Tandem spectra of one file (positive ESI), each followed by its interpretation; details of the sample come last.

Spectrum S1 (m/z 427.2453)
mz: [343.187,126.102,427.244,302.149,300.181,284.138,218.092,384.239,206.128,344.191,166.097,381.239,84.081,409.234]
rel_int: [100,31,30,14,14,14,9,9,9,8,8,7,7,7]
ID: Low-mass fragments fit 166.097 C8H12N3O+, 84.081 C5H10N+. tR 89 s.

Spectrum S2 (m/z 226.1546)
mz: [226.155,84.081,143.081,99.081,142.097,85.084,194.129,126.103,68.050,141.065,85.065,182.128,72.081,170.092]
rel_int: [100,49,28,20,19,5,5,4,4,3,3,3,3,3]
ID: Low-mass fragments fit 170.092 C7H12N3O2+, 143.081 C6H11N2O2+, 142.097 C6H12N3O+, 141.065 C6H9N2O2+, 99.081 C6H11O+, 85.065 C5H9O+, 84.081 C5H10N+, 72.081 C4H10N+, 68.050 C4H6N+. tR 90 s.

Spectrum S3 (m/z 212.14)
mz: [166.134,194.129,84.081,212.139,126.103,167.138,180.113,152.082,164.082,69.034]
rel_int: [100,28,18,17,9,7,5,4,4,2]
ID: Low-mass fragments fit 166.134 C9H16N3+, 84.081 C5H10N+. tR 90 s.

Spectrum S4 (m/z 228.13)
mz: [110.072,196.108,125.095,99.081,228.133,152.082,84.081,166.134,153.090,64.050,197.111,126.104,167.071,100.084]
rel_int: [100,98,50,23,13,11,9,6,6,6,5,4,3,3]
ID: Unassigned. tR 91 s.

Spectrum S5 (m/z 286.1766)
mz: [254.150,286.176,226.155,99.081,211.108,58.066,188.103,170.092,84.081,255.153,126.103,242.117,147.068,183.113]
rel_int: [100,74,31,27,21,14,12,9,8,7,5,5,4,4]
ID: Low-mass fragments fit 170.092 C7H12N3O2+, 99.081 C6H11O+, 84.081 C5H10N+, 58.066 C3H8N+. tR 92 s.

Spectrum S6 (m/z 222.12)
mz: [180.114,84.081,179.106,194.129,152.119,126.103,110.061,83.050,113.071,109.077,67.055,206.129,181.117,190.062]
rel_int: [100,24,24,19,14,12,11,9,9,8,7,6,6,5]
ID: Low-mass fragments fit 113.071 C5H9N2O+, 110.061 C6H8NO+, 109.077 C6H9N2+, 84.081 C5H10N+. tR 92 s.

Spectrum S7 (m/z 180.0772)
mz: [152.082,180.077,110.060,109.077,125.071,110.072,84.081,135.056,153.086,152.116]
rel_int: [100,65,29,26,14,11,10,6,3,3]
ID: Low-mass fragments fit 152.082 C7H10N3O+, 125.071 C6H9N2O+, 110.060 C6H8NO+, 109.077 C6H9N2+, 84.081 C5H10N+. tR 92 s.

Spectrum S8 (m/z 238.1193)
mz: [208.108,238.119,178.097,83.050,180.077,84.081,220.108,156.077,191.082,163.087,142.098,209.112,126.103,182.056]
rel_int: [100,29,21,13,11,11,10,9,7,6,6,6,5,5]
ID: Low-mass fragments fit 156.077 C6H10N3O2+, 142.098 C6H12N3O+, 84.081 C5H10N+, 83.050 C5H7O+. tR 92 s.

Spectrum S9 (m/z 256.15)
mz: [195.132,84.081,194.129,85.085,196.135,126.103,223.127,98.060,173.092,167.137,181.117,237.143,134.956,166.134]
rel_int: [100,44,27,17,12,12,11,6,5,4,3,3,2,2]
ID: Low-mass fragments fit 98.060 C5H8NO+, 84.081 C5H10N+. tR 93 s.

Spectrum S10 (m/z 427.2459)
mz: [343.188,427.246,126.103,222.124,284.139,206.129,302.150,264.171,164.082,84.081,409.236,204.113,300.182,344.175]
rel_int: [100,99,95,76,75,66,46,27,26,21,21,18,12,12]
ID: Low-mass fragments fit 84.081 C5H10N+. tR 93 s.

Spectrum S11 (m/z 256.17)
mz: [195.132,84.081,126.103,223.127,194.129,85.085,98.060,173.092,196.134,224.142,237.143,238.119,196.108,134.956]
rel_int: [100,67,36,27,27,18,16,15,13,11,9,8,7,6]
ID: Low-mass fragments fit 98.060 C5H8NO+, 84.081 C5H10N+. tR 94 s.

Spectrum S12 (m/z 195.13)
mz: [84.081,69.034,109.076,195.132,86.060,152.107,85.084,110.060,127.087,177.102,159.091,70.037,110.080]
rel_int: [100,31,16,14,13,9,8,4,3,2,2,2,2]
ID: No confident match or formula. tR 94 s.

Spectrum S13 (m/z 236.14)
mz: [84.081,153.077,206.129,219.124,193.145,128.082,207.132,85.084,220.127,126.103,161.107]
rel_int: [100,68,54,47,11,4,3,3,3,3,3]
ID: Low-mass fragments fit 84.081 C5H10N+. tR 94 s.

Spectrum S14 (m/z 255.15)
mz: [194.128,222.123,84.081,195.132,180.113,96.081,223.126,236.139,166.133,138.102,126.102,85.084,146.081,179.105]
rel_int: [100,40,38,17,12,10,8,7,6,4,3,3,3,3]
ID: Low-mass fragments fit 96.081 C6H10N+, 84.081 C5H10N+. tR 95 s.

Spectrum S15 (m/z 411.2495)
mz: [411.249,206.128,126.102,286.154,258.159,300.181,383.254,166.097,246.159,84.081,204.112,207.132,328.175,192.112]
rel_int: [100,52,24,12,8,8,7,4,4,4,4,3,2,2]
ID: Possibly a dimer of the ion at 206.128. Low-mass fragments fit 166.097 C8H12N3O+, 84.081 C5H10N+. tR 95 s.

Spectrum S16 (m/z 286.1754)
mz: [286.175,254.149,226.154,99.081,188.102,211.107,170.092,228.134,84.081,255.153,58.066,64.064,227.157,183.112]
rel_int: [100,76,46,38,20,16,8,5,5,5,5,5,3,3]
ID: Low-mass fragments fit 170.092 C7H12N3O2+, 99.081 C6H11O+, 84.081 C5H10N+, 58.066 C3H8N+. tR 96 s.

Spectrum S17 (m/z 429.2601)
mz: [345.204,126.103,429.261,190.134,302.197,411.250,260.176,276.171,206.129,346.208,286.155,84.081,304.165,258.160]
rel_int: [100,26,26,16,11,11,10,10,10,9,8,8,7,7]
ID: Low-mass fragments fit 84.081 C5H10N+. tR 96 s.

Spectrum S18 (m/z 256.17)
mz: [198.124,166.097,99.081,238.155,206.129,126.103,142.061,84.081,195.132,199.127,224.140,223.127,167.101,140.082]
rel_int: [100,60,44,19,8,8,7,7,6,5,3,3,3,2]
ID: Low-mass fragments fit 99.081 C6H11O+, 84.081 C5H10N+. tR 98 s.

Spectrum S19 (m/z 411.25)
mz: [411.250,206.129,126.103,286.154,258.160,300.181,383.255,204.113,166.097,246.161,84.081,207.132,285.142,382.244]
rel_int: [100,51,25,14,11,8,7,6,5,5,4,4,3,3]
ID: Possibly a dimer of the ion at 206.129. Low-mass fragments fit 166.097 C8H12N3O+, 84.081 C5H10N+. tR 99 s.

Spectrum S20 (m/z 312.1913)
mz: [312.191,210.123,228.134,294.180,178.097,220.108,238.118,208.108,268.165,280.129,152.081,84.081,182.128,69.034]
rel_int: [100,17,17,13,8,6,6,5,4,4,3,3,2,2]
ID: Low-mass fragments fit 152.081 C7H10N3O+, 84.081 C5H10N+, 69.034 C4H5O+. tR 99 s.

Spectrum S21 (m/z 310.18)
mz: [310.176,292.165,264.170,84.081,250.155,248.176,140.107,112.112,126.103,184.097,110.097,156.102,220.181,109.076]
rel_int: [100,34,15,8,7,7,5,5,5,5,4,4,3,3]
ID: Low-mass fragments fit 112.112 C7H14N+, 110.097 C7H12N+, 109.076 C6H9N2+, 84.081 C5H10N+. tR 100 s.

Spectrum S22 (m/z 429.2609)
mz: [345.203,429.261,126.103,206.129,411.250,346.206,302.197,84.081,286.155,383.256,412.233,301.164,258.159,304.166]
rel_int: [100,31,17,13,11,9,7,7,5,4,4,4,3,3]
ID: Low-mass fragments fit 84.081 C5H10N+. tR 101 s.

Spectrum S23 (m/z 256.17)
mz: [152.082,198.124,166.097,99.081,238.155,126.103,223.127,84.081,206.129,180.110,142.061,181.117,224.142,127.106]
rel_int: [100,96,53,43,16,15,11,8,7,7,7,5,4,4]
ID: Low-mass fragments fit 99.081 C6H11O+, 84.081 C5H10N+. tR 102 s.

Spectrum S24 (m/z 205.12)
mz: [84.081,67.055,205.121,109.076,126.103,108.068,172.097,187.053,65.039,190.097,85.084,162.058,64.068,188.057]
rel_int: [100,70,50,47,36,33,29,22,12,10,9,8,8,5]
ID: Low-mass fragments fit 172.097 C8H14NO3+, 84.081 C5H10N+, 67.055 C5H7+, 65.039 C5H5+. tR 102 s.

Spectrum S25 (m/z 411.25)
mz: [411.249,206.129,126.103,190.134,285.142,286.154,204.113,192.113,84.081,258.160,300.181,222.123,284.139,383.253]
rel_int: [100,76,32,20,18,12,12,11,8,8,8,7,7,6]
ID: Possibly a dimer of the ion at 206.129. Low-mass fragments fit 84.081 C5H10N+. tR 102 s.

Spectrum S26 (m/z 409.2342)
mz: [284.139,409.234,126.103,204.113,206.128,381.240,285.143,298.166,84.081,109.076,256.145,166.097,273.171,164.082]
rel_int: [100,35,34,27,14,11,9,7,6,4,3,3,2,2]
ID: Low-mass fragments fit 84.081 C5H10N+. tR 103 s.

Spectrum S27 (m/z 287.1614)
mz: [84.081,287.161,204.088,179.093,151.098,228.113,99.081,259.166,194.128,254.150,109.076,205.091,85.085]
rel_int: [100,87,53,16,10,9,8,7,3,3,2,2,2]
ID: Low-mass fragments fit 99.081 C6H11O+, 84.081 C5H10N+. tR 103 s.

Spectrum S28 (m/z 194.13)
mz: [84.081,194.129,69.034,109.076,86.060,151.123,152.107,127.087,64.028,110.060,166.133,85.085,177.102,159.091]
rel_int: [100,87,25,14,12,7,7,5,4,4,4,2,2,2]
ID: Low-mass fragments fit 152.107 C9H14NO+, 151.123 C9H15N2+, 127.087 C6H11N2O+, 109.076 C6H9N2+, 86.060 C4H8NO+, 84.081 C5H10N+, 69.034 C4H5O+. tR 104 s.

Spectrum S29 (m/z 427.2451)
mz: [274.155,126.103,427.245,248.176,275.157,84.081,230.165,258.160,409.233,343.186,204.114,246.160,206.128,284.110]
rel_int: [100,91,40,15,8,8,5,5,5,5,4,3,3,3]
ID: Low-mass fragments fit 84.081 C5H10N+. tR 104 s.

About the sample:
Organism or sample type: Euphorbiaceae
MS platform: Q-Exactive Plus
Preparation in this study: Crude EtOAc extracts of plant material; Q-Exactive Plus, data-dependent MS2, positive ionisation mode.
Sample: extract: ethyl acetate; setting: New Caledonia; material: plant crude extract; method: Q-Exactive Plus, ddMS2, positive mode
Dataset: New Caledonian Euphorbiaceae part1
Accession: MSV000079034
